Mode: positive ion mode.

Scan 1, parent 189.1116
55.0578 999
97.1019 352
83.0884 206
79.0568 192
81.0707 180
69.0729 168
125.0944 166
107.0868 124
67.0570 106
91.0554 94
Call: Ion formula C9H17O4+; adduct and structure open. Another ion of the same compound would help confirm this. Much of the strong signal is not assigned to this ion. tR 13.1 min.

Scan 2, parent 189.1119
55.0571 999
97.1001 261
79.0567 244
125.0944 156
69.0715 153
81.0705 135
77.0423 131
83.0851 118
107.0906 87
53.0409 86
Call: Ion formula C9H17O4+; adduct and structure open. Another ion of the same compound would help confirm this. Much of the strong signal is not assigned to this ion. tR 13.2 min.

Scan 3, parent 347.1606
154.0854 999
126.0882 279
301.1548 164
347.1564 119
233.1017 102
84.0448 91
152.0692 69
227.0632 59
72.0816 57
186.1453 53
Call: Mass differences fit CH2O2 to 301.1548. Ion formula C18H23N2O5+; adduct and structure open. This scan alone may not settle the call. tR 13.1 min.

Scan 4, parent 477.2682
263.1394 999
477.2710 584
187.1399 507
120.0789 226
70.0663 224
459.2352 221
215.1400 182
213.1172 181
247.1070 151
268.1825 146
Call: Likely formula C24H36N4O6 ([M+H]+, ion C24H37N4O6+). This scan alone may not settle the call. tR 13.1 min.

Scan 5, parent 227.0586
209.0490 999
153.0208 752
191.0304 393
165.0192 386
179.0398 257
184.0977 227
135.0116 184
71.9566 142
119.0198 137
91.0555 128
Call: Mass differences fit H2O to 209.0490. Best ion formula, uncertain: C10H12ClN2O2+. tR 13.1 min.
Candidates for C10H11ClN2O2 [M+H]+, with the chance of each: 2-chloro-4-(1,3-dihydroxypropan-2-ylamino)benzonitrile, N#Cc1ccc(NC(CO)CO)cc1Cl 13%; 1-(4-chloro-2-nitrophenyl)pyrrolidine, O=[N+]([O-])c1cc(Cl)ccc1N1CCCC1 7%; something else 80%

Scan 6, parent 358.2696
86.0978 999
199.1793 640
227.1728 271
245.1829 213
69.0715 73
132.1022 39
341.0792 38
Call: Ion formula C18H36N3O4+; adduct and structure open. This scan alone may not settle the call. tR 13.1 min.

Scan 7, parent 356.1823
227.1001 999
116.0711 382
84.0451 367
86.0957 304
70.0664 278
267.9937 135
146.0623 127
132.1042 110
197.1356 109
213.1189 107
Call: Likely formula C16H25N3O6 ([M+H]+, ion C16H26N3O6+). tR 13.1 min.

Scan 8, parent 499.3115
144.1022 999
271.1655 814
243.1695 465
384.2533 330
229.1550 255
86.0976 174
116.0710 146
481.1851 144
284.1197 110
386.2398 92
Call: Small ions: 116.0710 C5H10NO2+, 86.0976 C5H12N+. Possible markers: 86.0976 (leucine or isoleucine immonium). No confident formula. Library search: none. tR 13.1 min.

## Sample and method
Source given for the study: vinegar
Mass spectrometer: Agilent 5977B,  TripleTOF5600
Sample: material: commercial vinegar
Data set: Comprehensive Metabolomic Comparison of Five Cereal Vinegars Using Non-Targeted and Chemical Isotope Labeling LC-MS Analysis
